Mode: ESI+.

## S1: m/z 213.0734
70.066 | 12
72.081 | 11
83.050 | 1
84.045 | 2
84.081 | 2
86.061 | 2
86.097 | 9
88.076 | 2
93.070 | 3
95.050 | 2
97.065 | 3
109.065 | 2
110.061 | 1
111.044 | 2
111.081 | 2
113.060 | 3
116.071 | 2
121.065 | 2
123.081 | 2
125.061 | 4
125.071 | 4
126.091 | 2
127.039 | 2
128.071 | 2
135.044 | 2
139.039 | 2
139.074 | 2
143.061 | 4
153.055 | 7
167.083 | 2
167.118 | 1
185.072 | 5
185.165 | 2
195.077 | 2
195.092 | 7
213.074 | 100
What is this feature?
Tentative formulas, best first: C6H17N2O2S2+, score 0.19. Losses from the precursor: C2H2O3 to 139.074. Low-mass fragments fit 143.061 C9H7N2+, 113.060 C6H9O2+, 97.065 C6H9O+, 84.045 C4H6NO+, 70.066 C4H8N+. Observed at 8.0 min.

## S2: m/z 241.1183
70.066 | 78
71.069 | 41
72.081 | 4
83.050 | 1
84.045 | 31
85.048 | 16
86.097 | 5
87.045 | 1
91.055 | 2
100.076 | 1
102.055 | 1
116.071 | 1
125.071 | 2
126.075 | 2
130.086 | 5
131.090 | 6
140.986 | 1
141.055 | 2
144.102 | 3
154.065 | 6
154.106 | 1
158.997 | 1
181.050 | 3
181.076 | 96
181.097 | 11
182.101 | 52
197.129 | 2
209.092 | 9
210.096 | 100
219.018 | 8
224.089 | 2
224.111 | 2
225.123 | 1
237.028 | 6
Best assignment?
Ion formula C11H17N2O4+; adduct and structure open. A better scan would help confirm this. Much of the strong signal is not assigned to this ion. Observed at 8.0 min.

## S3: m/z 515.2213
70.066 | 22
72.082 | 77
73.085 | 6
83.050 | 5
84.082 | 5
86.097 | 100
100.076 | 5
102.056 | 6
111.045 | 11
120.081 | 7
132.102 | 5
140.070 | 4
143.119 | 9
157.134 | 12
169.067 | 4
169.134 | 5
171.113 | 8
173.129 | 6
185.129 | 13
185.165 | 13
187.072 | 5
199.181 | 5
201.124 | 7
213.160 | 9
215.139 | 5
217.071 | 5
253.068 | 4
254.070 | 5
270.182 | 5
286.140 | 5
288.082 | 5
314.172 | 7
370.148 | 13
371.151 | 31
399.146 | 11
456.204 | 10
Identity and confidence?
Ion formula probably C27H35N2O6S+. Observed at 8.0 min.
Candidates for C27H34N2O6S [M+H]+, with the chance of each: CCCN(C)CC1Oc2cc(C#Cc3cccc(OC)c3)ccc2S(=O)(=O)N(C(C)C(=O)O)CC1C (in silico) (0.11); other (0.89)

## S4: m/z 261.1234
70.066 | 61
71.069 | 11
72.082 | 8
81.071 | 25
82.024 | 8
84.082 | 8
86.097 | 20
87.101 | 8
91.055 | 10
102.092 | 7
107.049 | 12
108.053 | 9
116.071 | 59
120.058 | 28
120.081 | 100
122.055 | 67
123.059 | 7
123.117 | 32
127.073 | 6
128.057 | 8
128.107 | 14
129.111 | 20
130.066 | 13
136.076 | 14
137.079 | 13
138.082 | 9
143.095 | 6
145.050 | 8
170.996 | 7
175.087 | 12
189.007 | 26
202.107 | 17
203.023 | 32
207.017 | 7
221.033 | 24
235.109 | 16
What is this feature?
Ion C14H17N2O3+, likely [M+H]+ of C14H16N2O3; structure open. Observed at 8.0 min.
Candidates for C14H16N2O3 [M+H]+, with the chance of each: cyclo(tyrosyl-prolyl), O=C1NC(Cc2ccc(O)cc2)C(=O)N2CCCC12 (0.16); other (0.84)

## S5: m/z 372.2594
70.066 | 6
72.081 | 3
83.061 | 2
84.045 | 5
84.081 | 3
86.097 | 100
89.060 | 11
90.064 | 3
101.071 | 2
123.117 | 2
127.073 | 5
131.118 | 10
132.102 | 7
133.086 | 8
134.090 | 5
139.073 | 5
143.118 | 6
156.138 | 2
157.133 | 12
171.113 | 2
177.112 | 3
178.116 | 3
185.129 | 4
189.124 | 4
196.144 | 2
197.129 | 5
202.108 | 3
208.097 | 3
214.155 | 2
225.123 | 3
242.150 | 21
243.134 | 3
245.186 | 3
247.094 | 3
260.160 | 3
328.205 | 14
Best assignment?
Low-mass fragments fit 132.102 C6H14NO2+, 131.118 C6H15N2O+, 89.060 C4H9O2+, 86.097 C5H12N+, 84.045 C4H6NO+. Observed at 8.0 min.

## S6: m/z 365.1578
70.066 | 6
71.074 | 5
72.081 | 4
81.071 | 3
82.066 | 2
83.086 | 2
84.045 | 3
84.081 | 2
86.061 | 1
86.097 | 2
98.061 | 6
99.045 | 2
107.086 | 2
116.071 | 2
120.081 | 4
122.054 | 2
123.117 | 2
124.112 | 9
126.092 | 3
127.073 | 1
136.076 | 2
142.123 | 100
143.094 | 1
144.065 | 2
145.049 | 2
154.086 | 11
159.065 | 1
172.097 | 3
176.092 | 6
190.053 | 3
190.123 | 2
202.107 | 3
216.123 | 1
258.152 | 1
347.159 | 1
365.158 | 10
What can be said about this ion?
Low-mass fragments fit 154.086 C8H12NO2+, 142.123 C8H16NO+, 124.112 C8H14N+, 98.061 C5H8NO+, 70.066 C4H8N+. Observed at 8.0 min.

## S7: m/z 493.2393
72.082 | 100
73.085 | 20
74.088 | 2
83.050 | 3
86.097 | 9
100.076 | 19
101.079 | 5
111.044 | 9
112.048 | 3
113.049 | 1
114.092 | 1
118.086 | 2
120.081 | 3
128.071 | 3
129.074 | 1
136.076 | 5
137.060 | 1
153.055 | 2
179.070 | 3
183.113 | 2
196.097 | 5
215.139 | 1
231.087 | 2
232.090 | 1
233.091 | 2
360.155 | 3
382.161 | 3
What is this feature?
Tentative formulas, best first: C21H37N2O11+, score 0.19. Low-mass fragments fit 136.076 C8H10NO+, 111.044 C6H7O2+, 100.076 C5H10NO+, 86.097 C5H12N+, 72.082 C4H10N+. Observed at 8.0 min.

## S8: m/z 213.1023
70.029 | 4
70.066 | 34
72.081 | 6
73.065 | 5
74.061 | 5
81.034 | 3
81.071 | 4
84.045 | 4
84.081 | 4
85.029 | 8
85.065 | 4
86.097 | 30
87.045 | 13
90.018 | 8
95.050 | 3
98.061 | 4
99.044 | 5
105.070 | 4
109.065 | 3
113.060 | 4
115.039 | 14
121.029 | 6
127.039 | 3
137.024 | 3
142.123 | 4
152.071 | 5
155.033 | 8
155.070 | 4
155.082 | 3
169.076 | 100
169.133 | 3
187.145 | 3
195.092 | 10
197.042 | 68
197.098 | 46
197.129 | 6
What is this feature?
Fragments: 195.092 C13H11N2+, 169.076 C11H9N2+, 70.066 C4H8N+. Ion C13H13N2O+, likely [M+H]+ of C13H12N2O; structure open. Observed at 8.0 min.

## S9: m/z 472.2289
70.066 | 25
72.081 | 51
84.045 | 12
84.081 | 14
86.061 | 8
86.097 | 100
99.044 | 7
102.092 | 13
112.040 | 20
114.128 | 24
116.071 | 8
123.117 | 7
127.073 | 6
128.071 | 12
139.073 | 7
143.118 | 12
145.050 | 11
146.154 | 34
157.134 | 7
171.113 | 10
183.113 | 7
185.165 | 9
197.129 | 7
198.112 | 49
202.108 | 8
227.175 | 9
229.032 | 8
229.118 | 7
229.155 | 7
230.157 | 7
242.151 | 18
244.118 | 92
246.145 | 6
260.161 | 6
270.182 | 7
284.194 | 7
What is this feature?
Low-mass fragments fit 146.154 C8H20NO+, 114.128 C7H16N+, 86.097 C5H12N+, 72.081 C4H10N+, 70.066 C4H8N+. Observed at 8.1 min.

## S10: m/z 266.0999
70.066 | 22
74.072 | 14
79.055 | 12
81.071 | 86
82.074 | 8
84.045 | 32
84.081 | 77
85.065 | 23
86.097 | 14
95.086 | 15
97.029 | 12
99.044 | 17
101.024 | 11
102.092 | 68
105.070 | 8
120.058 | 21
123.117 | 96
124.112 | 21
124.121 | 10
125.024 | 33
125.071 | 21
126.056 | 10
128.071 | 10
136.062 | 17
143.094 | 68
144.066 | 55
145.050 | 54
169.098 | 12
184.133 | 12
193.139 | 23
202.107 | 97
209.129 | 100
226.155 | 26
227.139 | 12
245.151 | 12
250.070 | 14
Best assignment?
Low-mass fragments fit 144.066 C6H10NO3+, 125.024 C6H5O3+, 102.092 C5H12NO+, 84.081 C5H10N+, 81.071 C6H9+. Observed at 8.1 min.

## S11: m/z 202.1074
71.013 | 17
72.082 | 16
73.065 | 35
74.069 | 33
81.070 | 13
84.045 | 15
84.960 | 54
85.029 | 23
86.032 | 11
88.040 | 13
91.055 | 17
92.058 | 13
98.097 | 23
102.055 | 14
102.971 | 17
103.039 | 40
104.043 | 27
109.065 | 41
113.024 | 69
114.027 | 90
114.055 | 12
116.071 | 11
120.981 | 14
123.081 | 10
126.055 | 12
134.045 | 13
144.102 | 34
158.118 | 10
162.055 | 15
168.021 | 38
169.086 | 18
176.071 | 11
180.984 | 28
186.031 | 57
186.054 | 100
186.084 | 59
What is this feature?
Ion C9H16NO4+, likely [M+H]+ of C9H15NO4; structure open. Much of the strong signal is not assigned to this ion. Observed at 8.1 min.

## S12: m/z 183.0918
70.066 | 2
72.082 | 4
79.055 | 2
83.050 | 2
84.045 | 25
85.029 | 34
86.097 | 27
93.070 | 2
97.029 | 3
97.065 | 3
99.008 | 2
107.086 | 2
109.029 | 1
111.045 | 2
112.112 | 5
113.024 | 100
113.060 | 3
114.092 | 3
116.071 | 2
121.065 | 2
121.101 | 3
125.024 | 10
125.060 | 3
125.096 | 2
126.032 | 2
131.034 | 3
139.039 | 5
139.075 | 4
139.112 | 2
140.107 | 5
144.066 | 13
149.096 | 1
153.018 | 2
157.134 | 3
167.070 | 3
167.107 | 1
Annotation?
Low-mass fragments fit 86.097 C5H12N+. Observed at 8.1 min.

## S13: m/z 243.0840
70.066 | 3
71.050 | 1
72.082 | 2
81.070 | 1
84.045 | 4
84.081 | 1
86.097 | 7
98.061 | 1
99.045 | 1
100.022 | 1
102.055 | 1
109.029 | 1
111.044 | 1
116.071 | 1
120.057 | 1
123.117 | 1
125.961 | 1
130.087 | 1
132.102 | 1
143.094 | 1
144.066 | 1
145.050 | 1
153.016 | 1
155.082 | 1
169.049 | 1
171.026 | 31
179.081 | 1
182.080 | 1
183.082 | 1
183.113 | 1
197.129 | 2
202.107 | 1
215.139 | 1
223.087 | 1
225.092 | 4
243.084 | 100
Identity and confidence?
Low-mass fragments fit 84.045 C4H6NO+. Observed at 8.1 min.

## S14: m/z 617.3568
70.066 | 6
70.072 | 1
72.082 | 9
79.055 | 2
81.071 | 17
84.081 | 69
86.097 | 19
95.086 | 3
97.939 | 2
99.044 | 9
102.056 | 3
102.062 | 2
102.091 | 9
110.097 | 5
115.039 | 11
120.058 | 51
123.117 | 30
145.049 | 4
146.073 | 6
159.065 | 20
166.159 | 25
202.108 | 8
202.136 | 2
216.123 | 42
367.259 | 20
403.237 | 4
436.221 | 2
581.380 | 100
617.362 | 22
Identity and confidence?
Losses from the precursor: HCl to 581.380. Low-mass fragments fit 166.159 C11H20N+, 123.117 C9H15+, 86.097 C5H12N+, 84.081 C5H10N+, 81.071 C6H9+. Observed at 8.1 min.

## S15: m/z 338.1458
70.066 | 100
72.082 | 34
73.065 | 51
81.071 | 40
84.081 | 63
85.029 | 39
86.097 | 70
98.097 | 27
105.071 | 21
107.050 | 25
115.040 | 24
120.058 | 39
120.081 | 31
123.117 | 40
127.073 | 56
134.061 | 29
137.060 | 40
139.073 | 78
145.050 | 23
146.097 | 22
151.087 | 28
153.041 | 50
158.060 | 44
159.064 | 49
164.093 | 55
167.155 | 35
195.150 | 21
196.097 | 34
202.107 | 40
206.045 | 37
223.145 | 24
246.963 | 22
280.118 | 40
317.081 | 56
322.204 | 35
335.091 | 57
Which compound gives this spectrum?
Ion C14H20N5O5+, likely [M+H]+ of C14H19N5O5; structure open. A better scan would help confirm this. Observed at 8.1 min.

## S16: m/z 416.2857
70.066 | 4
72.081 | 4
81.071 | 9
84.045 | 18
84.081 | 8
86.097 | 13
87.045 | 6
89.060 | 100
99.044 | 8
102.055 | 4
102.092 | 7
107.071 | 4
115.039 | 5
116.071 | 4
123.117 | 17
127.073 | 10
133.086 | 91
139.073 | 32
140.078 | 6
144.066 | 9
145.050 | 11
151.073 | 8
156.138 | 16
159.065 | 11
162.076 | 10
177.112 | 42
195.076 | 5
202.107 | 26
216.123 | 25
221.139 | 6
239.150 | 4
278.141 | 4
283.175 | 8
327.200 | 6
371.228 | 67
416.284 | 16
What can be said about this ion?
Ion formula probably C18H42NO9+. A better scan would help confirm this. Observed at 8.1 min.

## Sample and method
Organism listed for the study: Streptomyces
Acquired on: Q Exactive
Extract: methanol
Title: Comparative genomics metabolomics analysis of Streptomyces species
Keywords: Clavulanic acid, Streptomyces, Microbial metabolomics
